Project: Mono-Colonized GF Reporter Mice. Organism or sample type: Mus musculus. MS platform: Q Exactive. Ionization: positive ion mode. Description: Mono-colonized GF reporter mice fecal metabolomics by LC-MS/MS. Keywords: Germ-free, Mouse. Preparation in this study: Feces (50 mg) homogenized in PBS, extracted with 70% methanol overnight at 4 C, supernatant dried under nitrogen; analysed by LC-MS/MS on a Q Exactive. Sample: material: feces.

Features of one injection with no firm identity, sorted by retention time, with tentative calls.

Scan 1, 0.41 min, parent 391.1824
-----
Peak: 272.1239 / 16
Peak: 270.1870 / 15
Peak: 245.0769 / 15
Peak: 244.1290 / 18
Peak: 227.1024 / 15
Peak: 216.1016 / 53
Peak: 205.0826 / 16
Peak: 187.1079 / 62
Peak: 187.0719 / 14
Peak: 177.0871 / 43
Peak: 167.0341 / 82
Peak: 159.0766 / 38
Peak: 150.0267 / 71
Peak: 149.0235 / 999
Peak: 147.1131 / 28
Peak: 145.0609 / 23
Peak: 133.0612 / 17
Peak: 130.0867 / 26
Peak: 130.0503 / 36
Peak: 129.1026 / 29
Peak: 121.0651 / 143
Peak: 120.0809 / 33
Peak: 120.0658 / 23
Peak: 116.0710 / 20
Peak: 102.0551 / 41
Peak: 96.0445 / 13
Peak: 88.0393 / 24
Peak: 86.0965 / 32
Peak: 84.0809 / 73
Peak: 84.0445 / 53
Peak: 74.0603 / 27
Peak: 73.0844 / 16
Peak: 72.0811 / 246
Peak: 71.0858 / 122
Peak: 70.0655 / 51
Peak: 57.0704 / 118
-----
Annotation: Fragments with one fitting formula: 121.0651 C8H9O+, 84.0809 C5H10N+, 84.0445 C4H6NO+, 72.0811 C4H10N+, 71.0858 C5H11+, 70.0655 C4H8N+, 57.0704 C4H9+. Formula: undetermined. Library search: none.

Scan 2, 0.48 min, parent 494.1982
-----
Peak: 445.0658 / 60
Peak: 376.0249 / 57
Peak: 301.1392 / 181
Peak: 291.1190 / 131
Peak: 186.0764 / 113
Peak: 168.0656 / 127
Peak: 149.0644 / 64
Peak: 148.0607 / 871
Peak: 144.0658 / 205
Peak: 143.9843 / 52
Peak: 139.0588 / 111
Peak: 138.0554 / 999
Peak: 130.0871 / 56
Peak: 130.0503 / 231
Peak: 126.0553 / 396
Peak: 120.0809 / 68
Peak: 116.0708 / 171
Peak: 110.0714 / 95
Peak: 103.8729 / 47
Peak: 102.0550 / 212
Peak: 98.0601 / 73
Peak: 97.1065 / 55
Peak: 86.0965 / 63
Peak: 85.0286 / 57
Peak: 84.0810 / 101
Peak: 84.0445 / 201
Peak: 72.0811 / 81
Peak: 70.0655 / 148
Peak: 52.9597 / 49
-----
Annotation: Tentatively CC(=O)NC1C(O)OC(CO)C(O)C1OC(C)C(=O)NC(C)C(=O)NC(CCC(=O)O)C(=O)O or a related isomer (C19H31N3O12, [M+H]+). Estimated probability 0.57.
Assigned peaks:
  70.0655: C4H8N+
  72.0811: C4H10N+
  84.0445: C4H6NO+
  84.0810: C5H10N+
  85.0286: C4H5O2+
  86.0965: C5H12N+
  98.0601: C5H8NO+
  102.0550: C4H8NO2+
  110.0714: C5H8N3+
  116.0708: C5H10NO2+
  120.0809: C8H10N+
  126.0553: C6H8NO2+
  130.0503: C5H8NO3+
  130.0871: C6H12NO2+
  138.0554: C7H8NO2+
  144.0658: C6H10NO3+
  148.0607: C5H10NO4+
  168.0656: C8H10NO3+
  186.0764: C8H12NO4+
  291.1190: C11H19N2O7+
  301.1392: C13H21N2O6+
Chance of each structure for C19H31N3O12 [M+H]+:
  CC(=O)NC1C(O)OC(CO)C(O)C1OC(C)C(=O)NC(C)C(=O)NC(CCC(=O)O)C(=O)O (57%)
  something else (43%)

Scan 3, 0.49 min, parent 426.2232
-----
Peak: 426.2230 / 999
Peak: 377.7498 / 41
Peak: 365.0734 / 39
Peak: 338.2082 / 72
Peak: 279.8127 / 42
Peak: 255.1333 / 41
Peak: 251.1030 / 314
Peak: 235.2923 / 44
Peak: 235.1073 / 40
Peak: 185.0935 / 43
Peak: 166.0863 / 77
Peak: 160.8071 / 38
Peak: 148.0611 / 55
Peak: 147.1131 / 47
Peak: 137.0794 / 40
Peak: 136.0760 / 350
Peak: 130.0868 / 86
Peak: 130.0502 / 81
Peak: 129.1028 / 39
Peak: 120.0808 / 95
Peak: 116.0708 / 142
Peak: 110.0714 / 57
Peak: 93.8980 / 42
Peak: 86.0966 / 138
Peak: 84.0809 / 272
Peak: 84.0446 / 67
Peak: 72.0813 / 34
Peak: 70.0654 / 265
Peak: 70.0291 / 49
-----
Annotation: Fragments with one fitting formula: 147.1131 C6H15N2O2+, 136.0760 C8H10NO+, 130.0868 C6H12NO2+, 130.0502 C5H8NO3+, 129.1028 C6H13N2O+, 120.0808 C8H10N+, 116.0708 C5H10NO2+, 110.0714 C5H8N3+, 86.0966 C5H12N+, 84.0809 C5H10N+, 84.0446 C4H6NO+, 72.0813 C4H10N+, 70.0654 C4H8N+, 70.0291 C3H4NO+. Possible markers: 136.0760 (tyrosine immonium), 120.0808 (phenylalanine immonium), 110.0714 (histidine immonium). Formula candidates: C20H32N3O7+, score 0.44. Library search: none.

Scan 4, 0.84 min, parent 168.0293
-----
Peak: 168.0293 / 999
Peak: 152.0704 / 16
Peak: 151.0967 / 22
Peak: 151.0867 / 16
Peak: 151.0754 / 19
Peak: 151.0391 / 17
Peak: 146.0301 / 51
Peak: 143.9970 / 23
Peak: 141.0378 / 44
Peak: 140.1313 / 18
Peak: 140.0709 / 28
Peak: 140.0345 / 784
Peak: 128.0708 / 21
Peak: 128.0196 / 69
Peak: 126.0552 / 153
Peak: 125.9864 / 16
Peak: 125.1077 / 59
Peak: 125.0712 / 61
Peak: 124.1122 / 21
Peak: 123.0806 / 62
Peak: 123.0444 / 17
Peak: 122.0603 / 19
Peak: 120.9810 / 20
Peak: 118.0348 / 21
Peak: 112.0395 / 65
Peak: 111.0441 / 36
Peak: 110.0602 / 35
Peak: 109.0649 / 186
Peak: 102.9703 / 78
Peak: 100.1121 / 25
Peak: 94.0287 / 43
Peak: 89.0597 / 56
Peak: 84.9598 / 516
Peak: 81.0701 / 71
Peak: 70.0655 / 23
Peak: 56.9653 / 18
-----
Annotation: C7H6NO4+; most likely C7H5NO4 as [M+H]+. No structure assigned.

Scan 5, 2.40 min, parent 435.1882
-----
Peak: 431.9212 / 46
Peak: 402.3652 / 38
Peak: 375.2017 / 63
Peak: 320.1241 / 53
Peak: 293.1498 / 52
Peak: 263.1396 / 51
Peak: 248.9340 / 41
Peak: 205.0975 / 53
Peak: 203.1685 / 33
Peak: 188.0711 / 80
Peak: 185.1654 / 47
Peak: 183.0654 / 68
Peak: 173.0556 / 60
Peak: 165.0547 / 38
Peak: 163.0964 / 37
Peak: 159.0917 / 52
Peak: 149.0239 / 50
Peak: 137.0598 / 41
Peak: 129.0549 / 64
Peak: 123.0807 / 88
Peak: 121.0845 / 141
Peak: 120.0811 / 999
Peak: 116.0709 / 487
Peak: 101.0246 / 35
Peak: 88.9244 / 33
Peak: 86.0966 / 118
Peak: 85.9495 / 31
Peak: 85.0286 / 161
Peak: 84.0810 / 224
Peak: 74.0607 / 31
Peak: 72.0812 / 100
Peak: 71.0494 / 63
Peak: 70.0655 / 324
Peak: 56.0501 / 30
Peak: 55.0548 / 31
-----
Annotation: Ion formula probably C20H27N4O7+. Estimated probability 0.56.
Assigned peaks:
  70.0655: C4H8N+
  71.0494: C4H7O+
  72.0812: C4H10N+
  84.0810: C5H10N+
  85.0286: C4H5O2+
  86.0966: C5H12N+
  116.0709: C5H10NO2+
  120.0811: C8H10N+
  123.0807: C8H11O+
  129.0549: C6H9O3+
  137.0598: C8H9O2+
  149.0239: C8H5O3+
  159.0917: C10H11N2+
  173.0556: C6H9N2O4+
  183.0654: C9H11O4+
  185.1654: C10H21N2O+
  188.0711: C11H10NO2+
  205.0975: C11H13N2O2+
  263.1396: C14H19N2O3+
  293.1498: C15H21N2O4+
  320.1241: C15H18N3O5+

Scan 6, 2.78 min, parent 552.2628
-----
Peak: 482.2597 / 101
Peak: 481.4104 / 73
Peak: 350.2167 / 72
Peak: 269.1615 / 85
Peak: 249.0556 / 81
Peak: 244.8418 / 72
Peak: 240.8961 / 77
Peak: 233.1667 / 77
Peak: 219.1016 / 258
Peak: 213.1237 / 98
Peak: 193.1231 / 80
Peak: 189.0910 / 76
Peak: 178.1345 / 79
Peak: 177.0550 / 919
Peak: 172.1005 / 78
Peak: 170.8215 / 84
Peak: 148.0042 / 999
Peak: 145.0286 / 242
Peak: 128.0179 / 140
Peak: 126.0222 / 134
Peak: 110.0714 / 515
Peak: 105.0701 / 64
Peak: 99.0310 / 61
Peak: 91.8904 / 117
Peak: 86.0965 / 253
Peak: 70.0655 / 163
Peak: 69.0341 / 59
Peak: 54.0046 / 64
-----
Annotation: Fragments with one fitting formula: 110.0714 C5H8N3+, 105.0701 C8H9+, 86.0965 C5H12N+, 70.0655 C4H8N+, 69.0341 C4H5O+. Possible markers: 110.0714 (histidine immonium), 86.0965 (leucine or isoleucine immonium), 70.0655 (proline immonium). Formula: undetermined. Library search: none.

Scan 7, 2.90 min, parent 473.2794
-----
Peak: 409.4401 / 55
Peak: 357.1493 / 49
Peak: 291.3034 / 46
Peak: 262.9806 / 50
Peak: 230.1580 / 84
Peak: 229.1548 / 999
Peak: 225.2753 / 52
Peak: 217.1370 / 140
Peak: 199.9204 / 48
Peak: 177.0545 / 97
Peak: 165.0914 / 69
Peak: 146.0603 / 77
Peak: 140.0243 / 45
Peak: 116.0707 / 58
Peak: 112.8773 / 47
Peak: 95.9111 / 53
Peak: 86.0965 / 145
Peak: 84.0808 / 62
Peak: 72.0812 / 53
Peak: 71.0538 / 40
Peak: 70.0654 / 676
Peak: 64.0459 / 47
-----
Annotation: Fragments with one fitting formula: 116.0707 C5H10NO2+, 86.0965 C5H12N+, 84.0808 C5H10N+, 72.0812 C4H10N+, 70.0654 C4H8N+. Possible markers: 70.0654 (proline immonium). Formula candidates: C30H37N2O3+, score 0.21; C22H41N4O5S+, score 0.13. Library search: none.

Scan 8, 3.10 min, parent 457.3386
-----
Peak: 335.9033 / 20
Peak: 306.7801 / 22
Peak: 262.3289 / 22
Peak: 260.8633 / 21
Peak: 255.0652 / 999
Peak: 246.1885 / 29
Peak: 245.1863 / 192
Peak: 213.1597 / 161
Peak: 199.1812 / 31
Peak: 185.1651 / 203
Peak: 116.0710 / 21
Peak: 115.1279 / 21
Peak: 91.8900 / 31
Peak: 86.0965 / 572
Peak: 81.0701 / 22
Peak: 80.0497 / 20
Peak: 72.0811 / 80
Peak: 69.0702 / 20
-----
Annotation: C23H45N4O5+; most likely C23H44N4O5 as [M+H]+. No structure assigned. Estimated probability 0.96.
Assigned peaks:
  72.0811: C4H10N+
  86.0965: C5H12N+
  185.1651: C10H21N2O+
  213.1597: C11H21N2O2+
  245.1863: C12H25N2O3+

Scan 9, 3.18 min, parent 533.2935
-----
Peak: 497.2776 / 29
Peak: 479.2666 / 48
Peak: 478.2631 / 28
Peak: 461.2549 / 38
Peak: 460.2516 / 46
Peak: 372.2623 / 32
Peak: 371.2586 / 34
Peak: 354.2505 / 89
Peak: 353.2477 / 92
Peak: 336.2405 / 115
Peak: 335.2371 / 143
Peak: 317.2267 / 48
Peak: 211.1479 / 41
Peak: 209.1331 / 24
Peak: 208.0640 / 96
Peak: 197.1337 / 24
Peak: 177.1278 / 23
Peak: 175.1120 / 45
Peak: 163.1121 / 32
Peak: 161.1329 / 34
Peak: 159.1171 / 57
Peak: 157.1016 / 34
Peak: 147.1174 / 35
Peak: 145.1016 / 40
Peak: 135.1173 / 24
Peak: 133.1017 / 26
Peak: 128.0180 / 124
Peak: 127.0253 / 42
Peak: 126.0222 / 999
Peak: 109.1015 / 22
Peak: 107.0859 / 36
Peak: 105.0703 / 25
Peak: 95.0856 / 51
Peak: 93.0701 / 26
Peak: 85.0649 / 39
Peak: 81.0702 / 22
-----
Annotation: Fragments with one fitting formula: 159.1171 C12H15+, 95.0856 C7H11+. Formula: undetermined. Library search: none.

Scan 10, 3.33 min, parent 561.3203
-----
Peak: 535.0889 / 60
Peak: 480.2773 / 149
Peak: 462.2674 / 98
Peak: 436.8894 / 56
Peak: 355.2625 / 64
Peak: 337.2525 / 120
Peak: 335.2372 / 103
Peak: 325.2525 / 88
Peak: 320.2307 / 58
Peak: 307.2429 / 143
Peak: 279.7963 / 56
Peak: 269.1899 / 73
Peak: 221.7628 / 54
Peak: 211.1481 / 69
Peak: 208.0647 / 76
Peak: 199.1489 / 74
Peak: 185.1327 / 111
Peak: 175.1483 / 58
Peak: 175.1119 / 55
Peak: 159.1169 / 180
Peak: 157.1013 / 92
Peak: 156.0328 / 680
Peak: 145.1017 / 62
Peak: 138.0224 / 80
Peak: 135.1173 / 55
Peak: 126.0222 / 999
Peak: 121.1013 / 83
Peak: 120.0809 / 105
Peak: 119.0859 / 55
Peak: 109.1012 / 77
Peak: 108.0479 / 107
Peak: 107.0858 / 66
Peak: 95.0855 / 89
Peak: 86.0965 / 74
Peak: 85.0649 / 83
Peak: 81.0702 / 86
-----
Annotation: Ion formula probably C27H49N2O8S+. Estimated probability 0.52.
Assigned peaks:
  81.0702: C6H9+
  85.0649: C5H9O+
  86.0965: C5H12N+
  95.0855: C7H11+
  107.0858: C8H11+
  108.0479: C3H10NOS+
  109.1012: C8H13+
  119.0859: C9H11+
  120.0809: C8H10N+
  121.1013: C9H13+
  126.0222: C2H8NO3S+
  135.1173: C10H15+
  138.0224: C3H8NO3S+
  145.1017: C11H13+
  156.0328: C3H10NO4S+
  157.1013: C12H13+
  159.1169: C12H15+
  175.1119: C12H15O+
  175.1483: C13H19+
  185.1327: C14H17+
  199.1489: C15H19+
  208.0647: C7H14NO4S+
  211.1481: C16H19+
  269.1899: C19H25O+
  355.2625: C24H35O2+
  462.2674: C26H40NO4S+ (loss of CH9NO4)
  480.2773: C26H42NO5S+ (loss of CH7NO3)
Chance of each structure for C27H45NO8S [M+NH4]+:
  CC(CCC(=O)NCCS(=O)(=O)O)C1CCC2C3C(O)CC4CC(O)C(C(=O)O)CC4(C)C3CCC12C (16%)
  something else (84%)

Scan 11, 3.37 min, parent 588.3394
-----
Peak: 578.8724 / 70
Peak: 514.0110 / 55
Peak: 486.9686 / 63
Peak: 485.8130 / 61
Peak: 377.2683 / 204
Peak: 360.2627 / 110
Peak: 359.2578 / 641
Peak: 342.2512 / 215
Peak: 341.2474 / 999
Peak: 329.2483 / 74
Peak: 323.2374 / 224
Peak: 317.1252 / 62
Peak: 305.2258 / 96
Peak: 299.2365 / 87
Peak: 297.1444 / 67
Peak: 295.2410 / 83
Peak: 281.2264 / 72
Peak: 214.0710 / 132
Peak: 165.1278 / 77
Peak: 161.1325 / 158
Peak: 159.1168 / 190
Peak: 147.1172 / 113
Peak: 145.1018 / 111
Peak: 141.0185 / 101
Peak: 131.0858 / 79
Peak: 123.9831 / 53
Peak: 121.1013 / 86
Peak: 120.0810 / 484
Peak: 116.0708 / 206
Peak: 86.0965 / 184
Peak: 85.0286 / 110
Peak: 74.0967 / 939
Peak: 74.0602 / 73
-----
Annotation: Fragments with one fitting formula: 165.1278 C11H17O+, 161.1325 C12H17+, 159.1168 C12H15+, 147.1172 C11H15+, 145.1018 C11H13+, 141.0185 C6H5O4+, 131.0858 C10H11+, 121.1013 C9H13+, 120.0810 C8H10N+, 116.0708 C5H10NO2+, 86.0965 C5H12N+, 85.0286 C4H5O2+, 74.0967 C4H12N+, 74.0602 C3H8NO+. Possible markers: 120.0810 (phenylalanine immonium), 86.0965 (leucine or isoleucine immonium). Formula: undetermined. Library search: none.

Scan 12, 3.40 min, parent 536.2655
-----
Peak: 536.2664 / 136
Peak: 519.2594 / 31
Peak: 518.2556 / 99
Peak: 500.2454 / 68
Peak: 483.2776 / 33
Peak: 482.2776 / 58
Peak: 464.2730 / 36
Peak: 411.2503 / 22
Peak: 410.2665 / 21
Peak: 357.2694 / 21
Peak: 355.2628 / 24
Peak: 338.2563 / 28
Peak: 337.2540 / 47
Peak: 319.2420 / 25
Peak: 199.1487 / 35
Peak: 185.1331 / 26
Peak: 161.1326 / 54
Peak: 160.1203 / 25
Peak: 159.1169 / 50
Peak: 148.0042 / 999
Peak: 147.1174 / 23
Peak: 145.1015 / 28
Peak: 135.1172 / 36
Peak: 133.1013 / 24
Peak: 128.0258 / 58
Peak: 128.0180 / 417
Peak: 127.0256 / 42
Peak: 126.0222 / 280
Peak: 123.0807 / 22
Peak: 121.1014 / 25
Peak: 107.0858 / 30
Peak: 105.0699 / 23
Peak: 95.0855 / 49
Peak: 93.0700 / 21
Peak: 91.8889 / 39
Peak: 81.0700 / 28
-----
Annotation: C26H43NNaO7S+; most likely C26H43NO7S as [M+Na]+. No structure assigned. A better scan would help confirm this. Estimated probability 0.91.
Assigned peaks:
  95.0855: C7H11+
  126.0222: C2H8NO3S+
  148.0042: C2H7NNaO3S+
  159.1169: C12H15+
  161.1326: C12H17+
  518.2556: C26H41NNaO6S+ (loss of H2O)
  536.2664: C26H43NNaO7S+ precursor
Chance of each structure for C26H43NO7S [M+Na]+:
  7-oxo-taurodeoxycholate, CC(CCC(=O)NCCS(=O)(=O)O)C1CCC2C3C(=O)CC4CC(O)CCC4(C)C3CC(O)C12C (10%)
  something else (90%)

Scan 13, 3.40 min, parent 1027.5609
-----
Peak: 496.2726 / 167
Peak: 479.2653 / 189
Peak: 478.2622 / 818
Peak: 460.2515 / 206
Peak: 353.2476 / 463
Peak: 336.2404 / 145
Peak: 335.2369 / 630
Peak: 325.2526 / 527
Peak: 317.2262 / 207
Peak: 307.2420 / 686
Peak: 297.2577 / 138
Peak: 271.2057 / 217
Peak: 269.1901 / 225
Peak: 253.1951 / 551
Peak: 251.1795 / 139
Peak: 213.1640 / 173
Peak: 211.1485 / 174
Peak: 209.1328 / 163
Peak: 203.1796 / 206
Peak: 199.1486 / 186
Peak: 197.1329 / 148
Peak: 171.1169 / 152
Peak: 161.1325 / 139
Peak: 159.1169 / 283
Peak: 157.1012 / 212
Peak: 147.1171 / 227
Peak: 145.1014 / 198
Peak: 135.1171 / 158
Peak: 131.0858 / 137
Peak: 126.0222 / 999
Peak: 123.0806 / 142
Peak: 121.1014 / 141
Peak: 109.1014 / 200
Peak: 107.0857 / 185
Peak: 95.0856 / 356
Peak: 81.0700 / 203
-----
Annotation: C52H87N2O14S2+; most likely C26H43NO7S as [2M+H]+. No structure assigned. Class: Steroids and steroid derivatives. This ion alone may not settle the call. Estimated probability 0.89.
Assigned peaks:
  81.0700: C6H9+
  95.0856: C7H11+
  107.0857: C8H11+
  109.1014: C8H13+
  121.1014: C9H13+
  123.0806: C8H11O+
  126.0222: C2H8NO3S+
  131.0858: C10H11+
  135.1171: C10H15+
  145.1014: C11H13+
  147.1171: C11H15+
  157.1012: C12H13+
  159.1169: C12H15+
  161.1325: C12H17+
  171.1169: C13H15+
  197.1329: C15H17+
  199.1486: C15H19+
  203.1796: C15H23+
  211.1485: C16H19+
  213.1640: C16H21+
  253.1951: C19H25+
  269.1901: C19H25O+
  271.2057: C19H27O+
  297.2577: C22H33+
  325.2526: C23H33O+
  460.2515: C26H38NO4S+

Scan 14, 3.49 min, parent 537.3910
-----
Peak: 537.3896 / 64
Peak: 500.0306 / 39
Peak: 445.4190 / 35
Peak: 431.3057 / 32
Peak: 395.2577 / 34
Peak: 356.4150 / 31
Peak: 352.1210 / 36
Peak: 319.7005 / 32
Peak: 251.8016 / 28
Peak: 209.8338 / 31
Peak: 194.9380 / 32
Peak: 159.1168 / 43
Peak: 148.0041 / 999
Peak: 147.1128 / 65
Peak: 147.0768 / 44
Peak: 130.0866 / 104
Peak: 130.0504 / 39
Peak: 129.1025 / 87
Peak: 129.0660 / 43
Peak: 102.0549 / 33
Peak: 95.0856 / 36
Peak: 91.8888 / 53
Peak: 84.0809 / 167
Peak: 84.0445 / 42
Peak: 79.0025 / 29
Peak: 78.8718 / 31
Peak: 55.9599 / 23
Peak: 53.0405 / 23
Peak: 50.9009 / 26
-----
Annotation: C30H53N2O6+; most likely C30H52N2O6 as [M+H]+. No structure assigned. Class: Steroids and steroid derivatives. A better scan would help confirm this. Estimated probability 0.87.
Assigned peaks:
  84.0445: C4H6NO+
  84.0809: C5H10N+
  129.0660: C5H9N2O2+
  129.1025: C6H13N2O+
  130.0866: C6H12NO2+
  147.0768: C5H11N2O3+
  147.1128: C6H15N2O2+
  159.1168: C12H15+
  537.3896: C30H53N2O6+ precursor

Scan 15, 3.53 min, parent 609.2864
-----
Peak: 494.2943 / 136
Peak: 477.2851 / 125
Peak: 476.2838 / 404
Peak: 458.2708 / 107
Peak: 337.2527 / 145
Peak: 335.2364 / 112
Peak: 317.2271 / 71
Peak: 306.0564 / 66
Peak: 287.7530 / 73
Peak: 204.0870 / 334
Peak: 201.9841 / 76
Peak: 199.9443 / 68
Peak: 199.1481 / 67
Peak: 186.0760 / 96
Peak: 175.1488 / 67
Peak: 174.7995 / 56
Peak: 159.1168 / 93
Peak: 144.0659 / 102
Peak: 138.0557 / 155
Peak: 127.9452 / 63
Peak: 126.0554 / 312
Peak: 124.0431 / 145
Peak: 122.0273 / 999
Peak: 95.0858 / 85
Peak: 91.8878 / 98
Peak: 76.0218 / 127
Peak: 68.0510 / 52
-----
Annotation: Fragments with one fitting formula: 159.1168 C12H15+, 144.0659 C6H10NO3+, 138.0557 C7H8NO2+, 126.0554 C6H8NO2+, 95.0858 C7H11+. Formula: undetermined. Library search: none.

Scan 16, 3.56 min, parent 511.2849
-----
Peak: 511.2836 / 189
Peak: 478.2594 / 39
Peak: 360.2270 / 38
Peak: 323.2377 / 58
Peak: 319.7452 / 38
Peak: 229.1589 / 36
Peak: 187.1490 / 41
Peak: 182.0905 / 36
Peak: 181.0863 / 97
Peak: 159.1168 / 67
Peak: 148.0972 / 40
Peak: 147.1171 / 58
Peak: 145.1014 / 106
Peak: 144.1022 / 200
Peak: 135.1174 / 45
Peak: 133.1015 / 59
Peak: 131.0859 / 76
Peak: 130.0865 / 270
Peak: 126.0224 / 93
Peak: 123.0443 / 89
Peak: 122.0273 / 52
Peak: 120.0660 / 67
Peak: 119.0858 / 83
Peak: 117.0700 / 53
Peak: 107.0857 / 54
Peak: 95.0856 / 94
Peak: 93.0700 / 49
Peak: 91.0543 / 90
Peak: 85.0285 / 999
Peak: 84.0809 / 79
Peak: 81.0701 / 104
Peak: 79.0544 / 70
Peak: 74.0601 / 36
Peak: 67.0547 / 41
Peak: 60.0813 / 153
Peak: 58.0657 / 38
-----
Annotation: Fragments with one fitting formula: 159.1168 C12H15+, 147.1171 C11H15+, 145.1014 C11H13+, 144.1022 C7H14NO2+, 133.1015 C10H13+, 131.0859 C10H11+, 130.0865 C6H12NO2+, 123.0443 C7H7O2+, 120.0660 C4H10NO3+, 119.0858 C9H11+, 117.0700 C9H9+, 107.0857 C8H11+, 95.0856 C7H11+, 91.0543 C7H7+, 85.0285 C4H5O2+, 84.0809 C5H10N+, 81.0701 C6H9+, 79.0544 C6H7+, 60.0813 C3H10N+. Possible markers: 85.0285 (the acylcarnitine marker). Formula candidates: C26H43N2O6S+, score 0.23. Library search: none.
